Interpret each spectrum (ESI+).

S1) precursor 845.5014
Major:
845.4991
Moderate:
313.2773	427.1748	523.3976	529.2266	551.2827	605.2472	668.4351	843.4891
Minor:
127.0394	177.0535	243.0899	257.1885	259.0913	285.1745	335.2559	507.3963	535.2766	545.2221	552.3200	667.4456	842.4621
By mass alone: 127.0394 C6H7O3+. No formula scored well. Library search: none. RT = 8.0 min

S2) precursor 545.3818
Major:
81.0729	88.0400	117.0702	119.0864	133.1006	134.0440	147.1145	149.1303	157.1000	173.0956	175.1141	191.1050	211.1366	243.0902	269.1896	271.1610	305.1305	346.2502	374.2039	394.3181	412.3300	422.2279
By mass alone: 133.1006 C10H13+, 117.0702 C9H9+. No formula scored well. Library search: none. RT = 8.1 min

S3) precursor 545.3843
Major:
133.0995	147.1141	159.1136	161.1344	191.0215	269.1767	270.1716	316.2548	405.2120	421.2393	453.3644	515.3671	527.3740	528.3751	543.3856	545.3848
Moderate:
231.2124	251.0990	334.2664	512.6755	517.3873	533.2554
Tentative composition C33H53O6+. A better scan would help confirm this. Much of the strong signal is not assigned to this ion. RT = 9.0 min

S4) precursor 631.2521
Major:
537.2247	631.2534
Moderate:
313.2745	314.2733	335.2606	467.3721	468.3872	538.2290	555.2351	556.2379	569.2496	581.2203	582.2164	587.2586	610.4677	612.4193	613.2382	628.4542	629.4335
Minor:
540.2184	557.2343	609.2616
Tentative composition C34H40NaO10+. RT = 9.5 min

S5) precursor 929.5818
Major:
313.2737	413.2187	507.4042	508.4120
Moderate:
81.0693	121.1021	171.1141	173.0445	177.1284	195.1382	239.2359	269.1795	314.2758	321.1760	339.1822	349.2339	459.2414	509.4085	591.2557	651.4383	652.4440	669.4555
By mass alone: 173.0445 C7H9O5+, 81.0693 C6H9+. No formula scored well. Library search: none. RT = 9.8 min

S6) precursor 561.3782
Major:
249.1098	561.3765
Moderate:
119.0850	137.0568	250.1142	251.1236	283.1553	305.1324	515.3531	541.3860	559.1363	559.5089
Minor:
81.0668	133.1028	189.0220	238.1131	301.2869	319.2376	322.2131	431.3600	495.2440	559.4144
By mass alone: 119.0850 C9H11+. No formula scored well. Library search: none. RT = 10.9 min

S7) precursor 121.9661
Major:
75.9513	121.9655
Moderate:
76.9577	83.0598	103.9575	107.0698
Likely inorganic or metal-containing ion. Confidence 0.65. RT = 14.5 min

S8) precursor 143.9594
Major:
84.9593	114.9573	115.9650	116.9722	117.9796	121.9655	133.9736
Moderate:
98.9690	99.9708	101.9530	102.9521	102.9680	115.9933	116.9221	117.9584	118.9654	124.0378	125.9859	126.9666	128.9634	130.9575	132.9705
Likely inorganic or metal-containing ion. Confidence 0.80. RT = 14.7 min

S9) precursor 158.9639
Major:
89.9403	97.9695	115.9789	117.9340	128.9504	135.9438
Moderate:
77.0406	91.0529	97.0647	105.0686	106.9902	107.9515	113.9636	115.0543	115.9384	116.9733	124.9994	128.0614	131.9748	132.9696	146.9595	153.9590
Likely inorganic or metal-containing ion. Confidence 0.65. RT = 15.0 min

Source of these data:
Species: Citrus sinensis
Instrument: maXis 4G
Study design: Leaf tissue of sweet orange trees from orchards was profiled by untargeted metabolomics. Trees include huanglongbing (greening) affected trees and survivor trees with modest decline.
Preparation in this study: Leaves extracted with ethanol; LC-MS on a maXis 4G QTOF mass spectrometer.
Run details: material: leaf; method: maXis 4G LC-MS; extract: ethanol
Study: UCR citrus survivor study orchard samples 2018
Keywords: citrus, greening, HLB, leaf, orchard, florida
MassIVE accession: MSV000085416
